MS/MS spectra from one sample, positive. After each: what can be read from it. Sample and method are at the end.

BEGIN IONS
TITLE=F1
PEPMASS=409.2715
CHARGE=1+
57.0340 16 C3H5O+
57.0703 10 C4H9+
69.0702 14 C5H9+
71.0859 8 C5H11+
83.0857 12 C6H11+
95.0853 9 C7H11+
97.1014 14 C7H13+
112.9999 89 CH6O4P+
169.0263 100 C4H10O5P+
END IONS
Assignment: Likely formula C20H41O6P ([M+H]+, ion C20H42O6P+). Confidence 0.90. RT 525 s.
Structure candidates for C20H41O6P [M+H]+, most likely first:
- CCCCCCCCCCCCCCCC1OCC(COP(=O)(O)OC)O1 (in silico): 0.19
- something else: 0.81

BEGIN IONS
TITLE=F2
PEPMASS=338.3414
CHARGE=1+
55.0548 11 C4H7+
57.0704 51 C4H9+
67.0548 18 C5H7+
69.0703 70 C5H9+
71.0860 31 C5H11+
81.0701 38 C6H9+
83.0857 71 C6H11+
85.1013 18 C6H13+
86.0604 9 C4H8NO+
95.0855 55 C7H11+
97.0650 20 C6H9O+
97.1014 78 C7H13+
100.0760 21 C5H10NO+
107.0857 8 C8H11+
109.1014 30 C8H13+
111.0806 24 C7H11O+
111.1170 31 C8H15+
114.0916 9 C6H12NO+
121.1016 20 C9H13+
123.1166 19 C9H15+
125.0958 13 C8H13O+
135.1171 28 C10H15+
142.1232 11 C8H16NO+
149.1323 9 C11H17+
163.1483 19 C12H19+
303.3044 33 C22H39+
321.3155 38 C22H41O+
338.3416 100 C22H44NO+ precursor
END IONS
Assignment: Likely formula C22H43NO ([M+H]+, ion C22H44NO+). Confidence 0.93. RT 528 s.

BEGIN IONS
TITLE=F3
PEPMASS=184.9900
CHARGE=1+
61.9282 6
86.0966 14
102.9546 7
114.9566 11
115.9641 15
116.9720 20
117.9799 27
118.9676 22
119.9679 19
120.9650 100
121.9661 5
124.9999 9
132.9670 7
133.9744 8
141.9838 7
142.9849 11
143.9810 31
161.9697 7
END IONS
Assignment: Reads as inorganic or metal-containing ion. Confidence 0.80. RT 528 s.

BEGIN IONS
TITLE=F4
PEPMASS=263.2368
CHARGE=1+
57.0704 15 C4H9+
67.0546 24 C5H7+
69.0702 9 C5H9+
71.0859 9 C5H11+
79.0544 7 C6H7+
81.0701 43 C6H9+
83.0857 10 C6H11+
91.0544 8 C7H7+
93.0699 15 C7H9+
95.0856 46 C7H11+
105.0701 10 C8H9+
107.0857 12 C8H11+
109.1014 30 C8H13+
119.0856 14 C9H11+
121.1013 21 C9H13+
123.1169 17 C9H15+
133.1013 22 C10H13+
135.1169 13 C10H15+
137.1328 6 C10H17+
147.1170 16 C11H15+
149.1328 14 C11H17+
161.1327 14 C12H17+
163.1484 10 C12H19+
165.1642 7 C12H21+
175.1485 12 C13H19+
189.1636 7 C14H21+
245.2265 61 C18H29+
263.2370 100 C18H31O+ precursor
END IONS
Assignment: The ion is C18H31O+. Class: Fatty Acyls. Confidence 1.00. RT 529 s.

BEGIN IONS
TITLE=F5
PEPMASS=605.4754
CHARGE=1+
59.0495 2 C3H7O+
204.0189 1
249.7759 1
264.2671 2
307.2245 29 C17H32NaO3+
308.2273 1
321.2408 13 C18H34NaO3+
605.4761 100 C35H66NaO6+ precursor
END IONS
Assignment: Best ion formula, uncertain: C35H66NaO6+. RT 530 s.

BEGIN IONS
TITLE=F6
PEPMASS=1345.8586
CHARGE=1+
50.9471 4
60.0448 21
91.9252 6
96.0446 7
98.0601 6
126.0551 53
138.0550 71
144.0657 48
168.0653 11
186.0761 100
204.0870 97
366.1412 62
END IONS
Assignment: Fragments with one fitting formula: 144.0657 C6H10NO3+, 138.0550 C7H8NO2+, 126.0551 C6H8NO2+, 98.0601 C5H8NO+, 96.0446 C5H6NO+, 60.0448 C2H6NO+. RT 531 s.

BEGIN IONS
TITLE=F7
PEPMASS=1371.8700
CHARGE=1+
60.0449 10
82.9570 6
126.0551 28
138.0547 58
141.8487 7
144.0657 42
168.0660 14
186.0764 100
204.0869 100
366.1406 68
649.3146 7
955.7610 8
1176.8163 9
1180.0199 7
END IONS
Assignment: Fragments with one fitting formula: 168.0660 C8H10NO3+, 144.0657 C6H10NO3+, 138.0547 C7H8NO2+, 126.0551 C6H8NO2+, 60.0449 C2H6NO+. RT 532 s.

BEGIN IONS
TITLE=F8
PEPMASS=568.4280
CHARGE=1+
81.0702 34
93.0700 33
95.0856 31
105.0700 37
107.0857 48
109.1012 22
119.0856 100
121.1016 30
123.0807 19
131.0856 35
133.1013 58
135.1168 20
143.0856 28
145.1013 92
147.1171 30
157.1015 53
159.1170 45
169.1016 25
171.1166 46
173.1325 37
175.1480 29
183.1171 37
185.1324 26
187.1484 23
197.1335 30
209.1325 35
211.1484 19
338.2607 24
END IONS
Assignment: Fragments with one fitting formula: 173.1325 C13H17+, 171.1166 C13H15+, 169.1016 C13H13+, 159.1170 C12H15+, 157.1015 C12H13+, 147.1171 C11H15+, 145.1013 C11H13+, 143.0856 C11H11+, 135.1168 C10H15+, 133.1013 C10H13+, 131.0856 C10H11+, 123.0807 C8H11O+, 121.1016 C9H13+, 119.0856 C9H11+, 109.1012 C8H13+, 107.0857 C8H11+, 105.0700 C8H9+, 95.0856 C7H11+, 93.0700 C7H9+, 81.0702 C6H9+. Candidate ion formulas, none certain: C36H59NO2P+, score 0.16. RT 535 s.

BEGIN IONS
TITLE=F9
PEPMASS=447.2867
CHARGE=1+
57.0704 5 C4H9+
71.0859 5 C5H11+
165.0910 15 C10H13O2+
184.0737 30
187.0368 100 C9H8NaO3+
429.3720 12
447.2918 21 C28H40NaO3+ precursor
END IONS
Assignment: Likely formula C28H40O3 ([M+Na]+, ion C28H40NaO3+). Confidence 0.83. RT 536 s.

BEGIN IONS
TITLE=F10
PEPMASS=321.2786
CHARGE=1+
55.0547 14 C4H7+
57.0705 5 C4H9+
59.0496 13 C3H7O+
67.0546 43 C5H7+
69.0702 22 C5H9+
71.0860 4 C5H11+
79.0544 6 C6H7+
81.0701 87 C6H9+
83.0856 30 C6H11+
85.0650 5 C5H9O+
93.0702 11 C7H9+
95.0856 100 C7H11+
97.1013 18 C7H13+
107.0858 10 C8H11+
109.1012 37 C8H13+
111.1166 9 C8H15+
121.1016 18 C9H13+
123.1171 19 C9H15+
131.0856 5 C10H11+
135.1169 10 C10H15+
137.1327 11 C10H17+
149.1328 10 C11H17+
151.1483 9 C11H19+
163.1485 9 C12H19+
173.1325 5 C13H17+
184.8891 22
187.1487 5
321.2794 19 C21H37O2+ precursor
END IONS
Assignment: A weak lead: FA 20:2;O methyl ester, C21H38O3, [M+H-H2O]+. Confidence 0.85. RT 539 s.

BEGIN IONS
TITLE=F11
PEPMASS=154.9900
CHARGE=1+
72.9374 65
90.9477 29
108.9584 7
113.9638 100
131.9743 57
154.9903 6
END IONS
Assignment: Reads as inorganic or metal-containing ion. Confidence 0.80. RT 539 s.

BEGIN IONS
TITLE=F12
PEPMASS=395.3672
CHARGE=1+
57.0702 13 C4H9+
67.0546 7 C5H7+
69.0702 18 C5H9+
71.0858 13 C5H11+
81.0701 33 C6H9+
83.0858 11 C6H11+
85.1014 7 C6H13+
93.0698 6 C7H9+
95.0855 30 C7H11+
97.1014 6 C7H13+
105.0699 12 C8H9+
107.0855 12 C8H11+
109.1015 13 C8H13+
111.1171 4 C8H15+
119.0856 6 C9H11+
121.1014 5 C9H13+
131.0857 5 C10H11+
133.1010 30 C10H13+
137.1326 5 C10H17+
145.1013 41 C11H13+
147.1172 24 C11H15+
159.1173 34 C12H15+
161.1325 16 C12H17+
173.1324 16 C13H17+
185.1332 5 C14H17+
199.1484 6 C15H19+
213.1627 6
395.3678 100 C29H47+ precursor
END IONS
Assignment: Likely formula C29H50O2 ([M+H-2H2O]+, ion C29H47+). Confidence 0.86. RT 543 s.

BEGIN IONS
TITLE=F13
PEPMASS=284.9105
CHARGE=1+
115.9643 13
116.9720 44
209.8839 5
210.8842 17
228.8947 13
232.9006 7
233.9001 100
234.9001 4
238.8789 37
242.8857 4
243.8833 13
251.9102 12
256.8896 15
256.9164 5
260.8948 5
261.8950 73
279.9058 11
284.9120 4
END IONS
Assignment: Reads as inorganic or metal-containing ion. Confidence 0.80. RT 543 s.

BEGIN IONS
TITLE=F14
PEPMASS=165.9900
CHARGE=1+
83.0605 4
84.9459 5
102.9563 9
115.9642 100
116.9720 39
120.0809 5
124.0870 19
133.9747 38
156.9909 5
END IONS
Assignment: Reads as inorganic or metal-containing ion. Confidence 0.80. RT 545 s.

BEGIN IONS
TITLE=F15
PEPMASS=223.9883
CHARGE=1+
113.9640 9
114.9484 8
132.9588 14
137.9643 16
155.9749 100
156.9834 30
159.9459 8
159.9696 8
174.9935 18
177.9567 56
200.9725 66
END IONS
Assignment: Reads as inorganic or metal-containing ion. Confidence 0.80. RT 546 s.

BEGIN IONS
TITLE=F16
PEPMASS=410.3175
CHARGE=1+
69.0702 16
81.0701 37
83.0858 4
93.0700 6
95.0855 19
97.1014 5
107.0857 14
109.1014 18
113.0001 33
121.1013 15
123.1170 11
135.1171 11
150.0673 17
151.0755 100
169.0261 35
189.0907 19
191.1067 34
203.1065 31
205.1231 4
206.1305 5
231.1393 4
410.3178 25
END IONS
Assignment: Fragments with one fitting formula: 135.1171 C10H15+, 123.1170 C9H15+, 121.1013 C9H13+, 109.1014 C8H13+, 107.0857 C8H11+, 95.0855 C7H11+, 93.0700 C7H9+, 81.0701 C6H9+, 69.0702 C5H9+. RT 547 s.

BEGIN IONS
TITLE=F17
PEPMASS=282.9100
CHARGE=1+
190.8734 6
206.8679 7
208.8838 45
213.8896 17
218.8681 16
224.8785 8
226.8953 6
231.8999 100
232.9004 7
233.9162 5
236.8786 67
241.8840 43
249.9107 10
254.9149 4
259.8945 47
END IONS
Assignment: Reads as inorganic or metal-containing ion. Confidence 0.80. RT 554 s.

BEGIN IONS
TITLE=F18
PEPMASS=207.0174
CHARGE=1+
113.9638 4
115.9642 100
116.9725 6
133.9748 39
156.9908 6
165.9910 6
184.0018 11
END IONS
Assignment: Reads as inorganic or metal-containing ion. A better scan would help confirm this. Confidence 0.78. RT 557 s.

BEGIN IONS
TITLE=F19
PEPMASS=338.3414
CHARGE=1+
55.0548 21 C4H7+
57.0704 51 C4H9+
67.0546 14 C5H7+
69.0702 65 C5H9+
71.0859 34 C5H11+
81.0701 41 C6H9+
83.0857 68 C6H11+
85.1013 21 C6H13+
93.0700 16 C7H9+
95.0856 41 C7H11+
97.0650 20 C6H9O+
97.1013 61 C7H13+
100.0758 18 C5H10NO+
107.0855 15 C8H11+
109.1013 32 C8H13+
111.0806 17 C7H11O+
111.1170 34 C8H15+
114.0915 21 C6H12NO+
121.1012 28 C9H13+
123.1168 16 C9H15+
125.0964 14 C8H13O+
128.1070 14 C7H14NO+
135.1167 32 C10H15+
149.1326 27 C11H17+
163.1482 15 C12H19+
303.3045 35 C22H39+
321.3148 32 C22H41O+
338.3418 100 C22H44NO+ precursor
END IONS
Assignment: Likely formula C22H43NO ([M+H]+, ion C22H44NO+). Class: Fatty Acyls. Confidence 0.95. RT 559 s.

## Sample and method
Organism: Mus musculus
Instrument: Q Exactive
Preparation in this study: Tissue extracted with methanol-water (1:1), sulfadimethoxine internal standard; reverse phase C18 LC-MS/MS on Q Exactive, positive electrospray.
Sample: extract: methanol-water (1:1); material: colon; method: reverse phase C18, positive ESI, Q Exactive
Dataset: ABX 3D Mouse Plates 1-16
Tags: 3DMouse
Repository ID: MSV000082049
